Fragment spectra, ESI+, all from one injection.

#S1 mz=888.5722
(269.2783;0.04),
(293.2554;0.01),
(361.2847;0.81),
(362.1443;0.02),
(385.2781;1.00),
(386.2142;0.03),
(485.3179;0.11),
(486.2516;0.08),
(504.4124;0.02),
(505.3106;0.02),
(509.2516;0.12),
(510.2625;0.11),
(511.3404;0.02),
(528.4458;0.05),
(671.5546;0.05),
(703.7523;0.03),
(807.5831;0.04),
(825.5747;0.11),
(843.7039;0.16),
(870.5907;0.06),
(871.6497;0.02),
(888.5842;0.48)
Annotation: Best ion formula, uncertain: C50H83NO10P+. Elutes at 32.9 min.

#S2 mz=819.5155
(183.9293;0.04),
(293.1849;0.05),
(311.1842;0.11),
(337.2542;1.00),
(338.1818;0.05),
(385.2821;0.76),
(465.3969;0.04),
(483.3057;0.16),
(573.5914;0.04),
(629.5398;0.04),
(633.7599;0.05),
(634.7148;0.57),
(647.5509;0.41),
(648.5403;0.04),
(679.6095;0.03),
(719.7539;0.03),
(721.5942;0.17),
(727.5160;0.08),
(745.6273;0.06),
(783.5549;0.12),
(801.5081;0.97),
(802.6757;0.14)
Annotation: Neutral losses: H2O to 801.5081. Best ion formula, uncertain: C46H76O10P+. Another ion of the same compound would help confirm this. Elutes at 32.3 min.

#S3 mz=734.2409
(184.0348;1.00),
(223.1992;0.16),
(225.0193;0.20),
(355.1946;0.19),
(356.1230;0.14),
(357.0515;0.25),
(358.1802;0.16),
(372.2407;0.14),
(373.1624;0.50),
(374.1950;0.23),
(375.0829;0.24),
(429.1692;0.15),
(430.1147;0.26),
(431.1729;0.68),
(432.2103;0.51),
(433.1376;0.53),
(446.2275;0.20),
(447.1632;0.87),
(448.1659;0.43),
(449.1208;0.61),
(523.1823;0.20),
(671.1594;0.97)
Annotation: Candidate ion formulas, none certain: C36H41NNaO14+ (97% of fragment height). Elutes at 34.6 min.

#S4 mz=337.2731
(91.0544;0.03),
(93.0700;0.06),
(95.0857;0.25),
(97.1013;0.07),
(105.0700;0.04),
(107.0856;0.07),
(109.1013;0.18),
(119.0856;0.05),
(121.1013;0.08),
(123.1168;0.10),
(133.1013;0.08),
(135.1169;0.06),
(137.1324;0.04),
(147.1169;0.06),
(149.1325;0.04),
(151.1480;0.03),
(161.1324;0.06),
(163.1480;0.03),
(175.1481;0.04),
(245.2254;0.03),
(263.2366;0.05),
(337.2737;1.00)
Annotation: Probably MG 18:2, C21H38O4, as [M+H-H2O]+. Elutes at 32.4 min.

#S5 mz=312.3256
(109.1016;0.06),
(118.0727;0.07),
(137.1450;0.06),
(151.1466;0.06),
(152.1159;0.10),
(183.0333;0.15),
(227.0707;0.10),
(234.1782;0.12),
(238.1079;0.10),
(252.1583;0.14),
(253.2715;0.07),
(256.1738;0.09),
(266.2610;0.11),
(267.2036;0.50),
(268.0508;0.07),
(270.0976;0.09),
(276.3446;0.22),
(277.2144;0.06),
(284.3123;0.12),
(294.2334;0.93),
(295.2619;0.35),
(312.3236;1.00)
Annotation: Fragments with one fitting formula: 109.1016 C8H13+. Elutes at 30.8 min.

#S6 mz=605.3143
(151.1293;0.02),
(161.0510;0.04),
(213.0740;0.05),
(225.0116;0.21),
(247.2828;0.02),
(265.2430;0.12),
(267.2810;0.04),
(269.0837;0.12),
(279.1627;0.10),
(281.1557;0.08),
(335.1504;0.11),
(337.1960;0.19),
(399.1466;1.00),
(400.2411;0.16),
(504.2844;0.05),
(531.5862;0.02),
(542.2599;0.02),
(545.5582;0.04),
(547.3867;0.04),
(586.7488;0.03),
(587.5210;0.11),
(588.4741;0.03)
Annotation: Ion C33H51O6P2+, likely [M+H]+ of C33H50O6P2; structure open. This scan alone may not settle the call. Elutes at 33.2 min.
Ranked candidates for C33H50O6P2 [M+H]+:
  0.30 Bis (2,4-di-tert-butylphenyl) pentaerythritol diphosphite, CC(C)(C)c1ccc(OP2OCC3(CO2)COP(Oc2ccc(C(C)(C)C)cc2C(C)(C)C)OC3)c(C(C)(C)C)c1
  0.03 CC(C)Cc1ccc(OP2OCC3(CO2)COP(Oc2ccc(C(C)(C)C)cc2C(C)(C)C)OC3)c(C(C)(C)C)c1
  0.67 none of these

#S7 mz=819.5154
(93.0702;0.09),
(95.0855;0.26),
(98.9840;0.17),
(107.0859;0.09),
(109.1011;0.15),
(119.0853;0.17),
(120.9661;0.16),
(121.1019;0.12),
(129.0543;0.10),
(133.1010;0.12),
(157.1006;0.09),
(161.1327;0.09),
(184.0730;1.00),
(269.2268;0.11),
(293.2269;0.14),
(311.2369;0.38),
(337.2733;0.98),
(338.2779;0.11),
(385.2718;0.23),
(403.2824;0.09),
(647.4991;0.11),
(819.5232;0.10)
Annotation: Fragments with one fitting formula: 161.1327 C12H17+, 157.1006 C12H13+, 133.1010 C10H13+, 119.0853 C9H11+, 109.1011 C8H13+, 107.0859 C8H11+, 95.0855 C7H11+, 93.0702 C7H9+. Elutes at 33.3 min.

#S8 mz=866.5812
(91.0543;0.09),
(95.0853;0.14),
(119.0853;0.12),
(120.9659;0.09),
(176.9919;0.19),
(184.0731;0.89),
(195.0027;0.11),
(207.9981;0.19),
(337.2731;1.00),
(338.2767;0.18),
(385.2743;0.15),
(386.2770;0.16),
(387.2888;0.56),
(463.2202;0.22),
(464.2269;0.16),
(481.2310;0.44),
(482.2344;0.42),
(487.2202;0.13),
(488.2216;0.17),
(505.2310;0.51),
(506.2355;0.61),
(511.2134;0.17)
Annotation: Fragments with one fitting formula: 119.0853 C9H11+, 95.0853 C7H11+, 91.0543 C7H7+. Elutes at 34.0 min.

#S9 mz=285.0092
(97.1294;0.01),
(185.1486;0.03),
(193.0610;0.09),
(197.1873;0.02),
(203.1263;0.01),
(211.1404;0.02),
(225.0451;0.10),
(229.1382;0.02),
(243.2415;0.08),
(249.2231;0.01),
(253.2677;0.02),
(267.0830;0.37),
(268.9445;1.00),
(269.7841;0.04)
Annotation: Likely inorganic or metal-containing ion. This scan alone may not settle the call. Elutes at 35.0 min.

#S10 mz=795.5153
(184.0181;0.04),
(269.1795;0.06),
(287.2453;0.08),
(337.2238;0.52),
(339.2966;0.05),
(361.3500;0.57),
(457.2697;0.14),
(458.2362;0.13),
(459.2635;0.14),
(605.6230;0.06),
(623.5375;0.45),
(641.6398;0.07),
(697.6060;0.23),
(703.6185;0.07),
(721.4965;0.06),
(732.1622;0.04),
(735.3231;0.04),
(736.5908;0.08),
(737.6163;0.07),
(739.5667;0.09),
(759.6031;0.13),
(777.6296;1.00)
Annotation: The ion is C44H76O10P+. This scan alone may not settle the call. Elutes at 34.4 min.

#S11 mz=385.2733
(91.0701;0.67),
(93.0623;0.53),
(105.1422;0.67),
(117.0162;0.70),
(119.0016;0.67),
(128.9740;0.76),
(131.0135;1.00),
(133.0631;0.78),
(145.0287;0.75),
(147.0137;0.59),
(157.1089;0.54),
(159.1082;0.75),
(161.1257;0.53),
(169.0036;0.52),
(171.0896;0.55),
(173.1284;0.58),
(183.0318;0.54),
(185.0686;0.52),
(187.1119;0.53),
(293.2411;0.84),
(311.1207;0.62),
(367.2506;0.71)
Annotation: Best ion formula, uncertain: C25H37O3+. Some main peaks are unassigned, so the spectrum may be mixed. Elutes at 31.7 min.

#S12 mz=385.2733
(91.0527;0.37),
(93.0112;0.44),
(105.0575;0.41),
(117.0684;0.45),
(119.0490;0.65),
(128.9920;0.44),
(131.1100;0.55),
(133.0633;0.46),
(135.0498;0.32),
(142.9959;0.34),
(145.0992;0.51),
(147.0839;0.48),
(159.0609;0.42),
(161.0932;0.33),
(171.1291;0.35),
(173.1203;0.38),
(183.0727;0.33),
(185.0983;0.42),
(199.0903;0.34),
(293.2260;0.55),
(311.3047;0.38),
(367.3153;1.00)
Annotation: The ion is C25H37O3+. This scan alone may not settle the call. Some main peaks are unassigned, so the spectrum may be mixed. Elutes at 32.8 min.

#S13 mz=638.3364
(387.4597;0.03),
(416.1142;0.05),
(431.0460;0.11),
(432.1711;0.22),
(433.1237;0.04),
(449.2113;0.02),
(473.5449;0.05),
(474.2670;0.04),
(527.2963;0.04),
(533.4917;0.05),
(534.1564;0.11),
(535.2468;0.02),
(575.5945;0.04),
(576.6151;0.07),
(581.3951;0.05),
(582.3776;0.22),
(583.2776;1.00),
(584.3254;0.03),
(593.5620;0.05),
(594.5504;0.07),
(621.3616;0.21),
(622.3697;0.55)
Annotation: Best ion formula, uncertain: C33H54NO7P2+. Another ion of the same compound would help confirm this. Elutes at 34.3 min.

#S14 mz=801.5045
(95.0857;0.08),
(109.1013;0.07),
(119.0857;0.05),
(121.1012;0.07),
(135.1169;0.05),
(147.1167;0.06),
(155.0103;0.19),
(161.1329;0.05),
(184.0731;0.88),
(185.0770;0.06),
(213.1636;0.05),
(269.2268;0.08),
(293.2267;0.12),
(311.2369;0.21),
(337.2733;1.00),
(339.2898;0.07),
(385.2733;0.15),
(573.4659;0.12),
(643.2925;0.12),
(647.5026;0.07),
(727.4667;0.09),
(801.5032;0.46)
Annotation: Fragments with one fitting formula: 161.1329 C12H17+, 147.1167 C11H15+, 135.1169 C10H15+, 121.1012 C9H13+, 119.0857 C9H11+, 109.1013 C8H13+, 95.0857 C7H11+. Elutes at 33.8 min.

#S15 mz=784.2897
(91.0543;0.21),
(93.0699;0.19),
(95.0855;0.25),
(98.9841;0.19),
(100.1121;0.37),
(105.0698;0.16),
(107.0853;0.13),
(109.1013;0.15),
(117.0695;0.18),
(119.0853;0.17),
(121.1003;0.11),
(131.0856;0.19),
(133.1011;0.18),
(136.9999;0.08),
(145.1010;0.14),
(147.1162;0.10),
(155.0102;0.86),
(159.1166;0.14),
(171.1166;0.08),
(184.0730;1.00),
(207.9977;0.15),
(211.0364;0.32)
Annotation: Fragments with one fitting formula: 133.1011 C10H13+, 131.0856 C10H11+, 119.0853 C9H11+, 117.0695 C9H9+, 100.1121 C6H14N+, 95.0855 C7H11+, 93.0699 C7H9+, 91.0543 C7H7+. Possible markers: 91.0543 (benzyl or tropylium). Elutes at 34.7 min.

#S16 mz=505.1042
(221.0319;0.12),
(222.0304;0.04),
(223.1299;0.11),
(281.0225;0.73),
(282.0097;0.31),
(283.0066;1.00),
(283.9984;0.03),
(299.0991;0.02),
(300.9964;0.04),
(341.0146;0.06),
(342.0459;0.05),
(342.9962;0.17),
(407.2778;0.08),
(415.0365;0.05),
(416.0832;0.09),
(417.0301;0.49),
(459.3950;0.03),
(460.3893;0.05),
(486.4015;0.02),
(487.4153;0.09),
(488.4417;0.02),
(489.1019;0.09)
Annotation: Likely siloxane background ion. This scan alone may not settle the call. Elutes at 31.3 min.

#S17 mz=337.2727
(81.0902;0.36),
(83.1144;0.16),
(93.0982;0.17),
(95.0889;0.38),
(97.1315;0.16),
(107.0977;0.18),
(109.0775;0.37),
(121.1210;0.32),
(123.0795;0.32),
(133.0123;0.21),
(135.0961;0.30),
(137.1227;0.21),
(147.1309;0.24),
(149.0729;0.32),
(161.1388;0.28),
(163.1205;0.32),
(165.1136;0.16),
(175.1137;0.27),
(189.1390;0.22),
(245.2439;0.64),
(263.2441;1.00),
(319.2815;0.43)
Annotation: Best ion formula, uncertain: C21H37O3+. Some main peaks are unassigned, so the spectrum may be mixed. Elutes at 33.8 min.

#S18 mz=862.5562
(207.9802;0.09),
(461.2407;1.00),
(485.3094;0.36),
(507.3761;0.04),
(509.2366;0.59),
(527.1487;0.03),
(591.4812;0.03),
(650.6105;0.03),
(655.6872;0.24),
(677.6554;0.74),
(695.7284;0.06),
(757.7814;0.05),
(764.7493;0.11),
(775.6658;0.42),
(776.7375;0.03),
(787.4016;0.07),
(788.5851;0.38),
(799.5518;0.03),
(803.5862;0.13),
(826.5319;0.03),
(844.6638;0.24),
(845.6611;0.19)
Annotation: Best ion formula, uncertain: C48H81NO10P+. Another ion of the same compound would help confirm this. Elutes at 34.4 min.

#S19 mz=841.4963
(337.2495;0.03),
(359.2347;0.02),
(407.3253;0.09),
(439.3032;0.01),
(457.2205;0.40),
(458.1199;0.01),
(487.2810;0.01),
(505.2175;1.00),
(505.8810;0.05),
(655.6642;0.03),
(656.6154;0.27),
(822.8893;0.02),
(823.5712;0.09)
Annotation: Best ion formula, uncertain: C46H75NaO10P+. Elutes at 32.3 min.

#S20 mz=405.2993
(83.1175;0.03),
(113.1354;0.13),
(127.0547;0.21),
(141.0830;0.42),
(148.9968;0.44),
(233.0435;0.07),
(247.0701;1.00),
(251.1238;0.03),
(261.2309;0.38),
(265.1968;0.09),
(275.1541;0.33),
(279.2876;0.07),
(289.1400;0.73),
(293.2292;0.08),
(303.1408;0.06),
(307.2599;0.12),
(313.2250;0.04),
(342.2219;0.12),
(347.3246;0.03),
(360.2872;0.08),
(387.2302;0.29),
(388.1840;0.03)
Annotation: Best ion formula, uncertain: C25H41O4+. This scan alone may not settle the call. Some main peaks are unassigned, so the spectrum may be mixed. Elutes at 32.5 min.

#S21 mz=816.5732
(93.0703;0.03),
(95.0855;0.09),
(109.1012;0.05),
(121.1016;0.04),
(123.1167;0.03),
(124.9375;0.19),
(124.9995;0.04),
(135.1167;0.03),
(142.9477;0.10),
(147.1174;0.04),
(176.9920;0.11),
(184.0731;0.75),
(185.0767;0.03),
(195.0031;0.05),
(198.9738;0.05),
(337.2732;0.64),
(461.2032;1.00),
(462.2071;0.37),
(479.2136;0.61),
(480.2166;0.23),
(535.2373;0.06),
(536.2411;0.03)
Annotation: Best ion formula, uncertain: C44H83NO10P+. This scan alone may not settle the call. Elutes at 34.9 min.

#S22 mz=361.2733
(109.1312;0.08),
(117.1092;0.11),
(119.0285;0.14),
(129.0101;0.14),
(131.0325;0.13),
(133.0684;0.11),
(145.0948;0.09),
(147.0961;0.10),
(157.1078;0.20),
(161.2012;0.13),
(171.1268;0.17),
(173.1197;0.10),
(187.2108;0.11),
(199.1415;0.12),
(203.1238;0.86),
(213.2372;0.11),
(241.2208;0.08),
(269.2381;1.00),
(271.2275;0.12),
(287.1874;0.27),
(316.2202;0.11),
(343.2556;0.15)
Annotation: The ion is C23H37O3+. This scan alone may not settle the call. Some main peaks are unassigned, so the spectrum may be mixed. Elutes at 34.5 min.

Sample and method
Sample origin: Mus musculus
Mass spectrometer: LTQ Orbitrap Velos Pro
Method: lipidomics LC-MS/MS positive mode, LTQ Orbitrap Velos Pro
Material: lung
Time: 7 days
Dataset: Mouse lung lipidomics response to a wild type infectious clone of H7N9 Influenza virus and mutants
